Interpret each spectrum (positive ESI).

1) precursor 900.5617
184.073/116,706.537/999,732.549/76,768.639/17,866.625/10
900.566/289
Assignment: Likely the lipid SHexCer 40:2;O2 (C46H87NO11S, [M+K]+). This ion alone may not settle the call. Confidence 0.81. RT 6.2 min.
Peaks: 900.566 = C46H87KNO11S+ (precursor); 184.073 = C7H15KNO2+

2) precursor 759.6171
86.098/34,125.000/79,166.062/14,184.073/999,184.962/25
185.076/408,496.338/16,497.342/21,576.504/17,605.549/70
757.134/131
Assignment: A weak lead: SM 37:3;O2, C42H81N2O6P, [M+NH4]+. The selected precursor is its M+1 isotope peak. Confidence 0.68. RT 6.5 min.

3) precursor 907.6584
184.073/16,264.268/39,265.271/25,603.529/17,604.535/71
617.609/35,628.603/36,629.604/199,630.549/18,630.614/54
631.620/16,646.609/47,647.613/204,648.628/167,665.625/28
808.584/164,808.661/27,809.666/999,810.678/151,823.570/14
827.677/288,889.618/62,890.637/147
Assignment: Ion C48H95N2O11S+, likely [M+NH4]+ of C48H91NO11S; structure open. A better scan would help confirm this. Confidence 0.79. RT 6.6 min.
Peaks: 890.637 = C48H92NO11S+; 827.677 = C47H91N2O9+; 810.678 = C48H92NO8+; 648.628 = C42H82NO3+; 646.609 = C42H80NO3+; 604.535 = C35H74NO4S+

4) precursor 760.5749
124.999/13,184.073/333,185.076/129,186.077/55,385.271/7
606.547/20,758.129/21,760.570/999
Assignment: Likely the lipid PC 34:2 (C42H80NO8P, [M+H]+). The selected precursor is its M+2 isotope peak. Confidence 0.87. RT 6.5 min.

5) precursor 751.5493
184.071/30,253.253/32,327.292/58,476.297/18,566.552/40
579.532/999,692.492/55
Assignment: Tentative composition C40H80O10P+. RT 6.3 min.
Peaks: 579.532 = C37H71O4+; 327.292 = C20H39O3+

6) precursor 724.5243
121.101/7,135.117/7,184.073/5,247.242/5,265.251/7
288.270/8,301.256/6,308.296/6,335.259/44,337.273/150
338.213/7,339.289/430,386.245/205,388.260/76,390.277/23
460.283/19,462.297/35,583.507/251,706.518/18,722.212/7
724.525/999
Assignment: A weak lead: PE O-36:5, C41H74NO7P, [M+H]+. Confidence 0.64. RT 6.5 min.
Peaks: 724.525 = C41H75NO7P+ (precursor); 706.518 = C41H73NO6P+; 583.507 = C39H67O3+; 462.297 = C23H45NO6P+; 460.283 = C23H43NO6P+; 388.260 = C20H39NO4P+; 339.289 = C21H39O3+; 337.273 = C21H37O3+; 335.259 = C21H35O3+

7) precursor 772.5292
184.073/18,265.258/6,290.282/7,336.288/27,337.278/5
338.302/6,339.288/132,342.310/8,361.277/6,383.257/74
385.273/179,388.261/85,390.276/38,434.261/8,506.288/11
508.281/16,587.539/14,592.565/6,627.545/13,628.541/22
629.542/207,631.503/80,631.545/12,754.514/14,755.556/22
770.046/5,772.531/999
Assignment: Tentative composition C45H75NO7P+. A better scan would help confirm this. Confidence 0.60. RT 6.4 min.
Peaks: 772.531 = C45H75NO7P+ (precursor); 754.514 = C45H73NO6P+; 628.541 = C44H70NO+; 587.539 = C39H71O3+; 508.281 = C27H43NO6P+; 339.288 = C21H39O3+; 336.288 = C21H38NO2+; 184.073 = C5H15NO4P+

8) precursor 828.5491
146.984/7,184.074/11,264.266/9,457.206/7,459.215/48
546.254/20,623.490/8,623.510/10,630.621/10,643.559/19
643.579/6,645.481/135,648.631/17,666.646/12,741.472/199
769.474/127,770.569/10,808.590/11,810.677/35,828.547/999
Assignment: Ion C46H80NNaO8P+, likely [M+Na]+ of C46H80NO8P; structure open. Class: Glycerophospholipids. Confidence 0.72. RT 6.3 min.
Peaks: 828.547 = C46H80NNaO8P+ (precursor); 769.474 = C43H71NaO8P+; 264.266 = C16H35NNa+

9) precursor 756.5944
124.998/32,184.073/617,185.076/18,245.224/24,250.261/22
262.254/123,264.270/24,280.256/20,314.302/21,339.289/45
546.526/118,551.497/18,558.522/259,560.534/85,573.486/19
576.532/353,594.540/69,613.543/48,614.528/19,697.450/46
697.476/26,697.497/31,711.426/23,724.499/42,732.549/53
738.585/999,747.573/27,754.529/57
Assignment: Precursor loses H2O to 738.585, C6H12O6 to 576.532. Tentative formulas, best first: C50H78NO4+ 0.17. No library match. RT 6.5 min.

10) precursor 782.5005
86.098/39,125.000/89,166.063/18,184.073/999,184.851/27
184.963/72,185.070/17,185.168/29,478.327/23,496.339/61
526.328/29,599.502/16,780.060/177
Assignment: Tentative composition C42H73NO10P+. Class: Glycerophospholipids. Confidence 0.79. RT 6.4 min.
Peaks: 184.073 = C5H15NO4P+; 125.000 = C2H6O4P+
Structure candidates for C42H72NO10P [M+H]+, most likely first: CCCCC=CCCCCCCCC(=O)OCC(COP(=O)([O-])OCC[N+](C)(C)C)OC(=O)CCCC=CCC1C=CC(=O)C1C=CC(O)CCCCC 0.17; CCCCC=CCCCCCCCC(=O)OC(COC(=O)CCCC=CCC1C=CC(=O)C1C=CC(O)CCCCC)COP(=O)([O-])OCC[N+](C)(C)C 0.06; other 0.77

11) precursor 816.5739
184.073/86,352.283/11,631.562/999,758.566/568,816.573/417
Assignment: Likely the lipid PS 38:2 (C44H82NO10P, [M+H]+). A better scan would help confirm this. Confidence 0.75. RT 6.4 min.
Peaks: 816.573 = C44H83NO10P+ (precursor); 758.566 = C42H81NO8P+; 184.073 = C5H15NO4P+

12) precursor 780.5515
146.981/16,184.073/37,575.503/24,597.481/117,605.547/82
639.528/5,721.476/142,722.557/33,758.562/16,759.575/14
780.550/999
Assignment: Likely the lipid PC 34:2 (C42H80NO8P, [M+Na]+). This ion alone may not settle the call. Confidence 0.85. RT 6.5 min.
Peaks: 780.550 = C42H80NNaO8P+ (precursor); 721.476 = C39H71NaO8P+; 146.981 = C2H5NaO4P+

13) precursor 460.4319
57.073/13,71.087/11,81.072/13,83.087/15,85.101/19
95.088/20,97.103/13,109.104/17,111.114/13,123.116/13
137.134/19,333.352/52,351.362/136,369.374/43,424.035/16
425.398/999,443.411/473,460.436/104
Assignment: Ion C27H58NO4+, likely [M+NH4]+ of C27H54O4; structure open. Class: Glycerolipids. Confidence 0.78. RT 6.4 min.
Peaks: 460.436 = C27H58NO4+ (precursor); 443.411 = C27H55O4+; 425.398 = C27H53O3+; 369.374 = C24H49O2+; 351.362 = C24H47O+; 333.352 = C24H45+

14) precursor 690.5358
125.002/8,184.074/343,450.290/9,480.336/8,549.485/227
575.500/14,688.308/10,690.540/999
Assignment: A weak lead: PC O-30:1, C38H76NO7P, [M+H]+. A better scan would help confirm this. Confidence 0.70. RT 6.5 min.
Peaks: 690.540 = C38H77NO7P+ (precursor); 575.500 = C37H67O4+; 549.485 = C35H65O4+; 184.074 = C5H15NO4P+

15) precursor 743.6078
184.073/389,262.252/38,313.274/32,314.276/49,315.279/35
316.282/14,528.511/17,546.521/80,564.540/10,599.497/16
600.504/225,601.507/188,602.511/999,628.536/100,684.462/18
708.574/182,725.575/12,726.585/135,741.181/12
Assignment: Precursor loses NH3 to 726.585, H2O + NH3 to 708.574. No formula scored well. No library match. RT 6.5 min.

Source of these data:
Organism: Mus musculus
Strain: BTBR
Genotype: wild type
Material: sciatic nerve
Time: 36 weeks of age
Treatment: control diet
Method: QTOF positive mode
Project: Metabolomics Workbench ST000780 - GNPS - High fat diet and sciatic nerves functions
Tags: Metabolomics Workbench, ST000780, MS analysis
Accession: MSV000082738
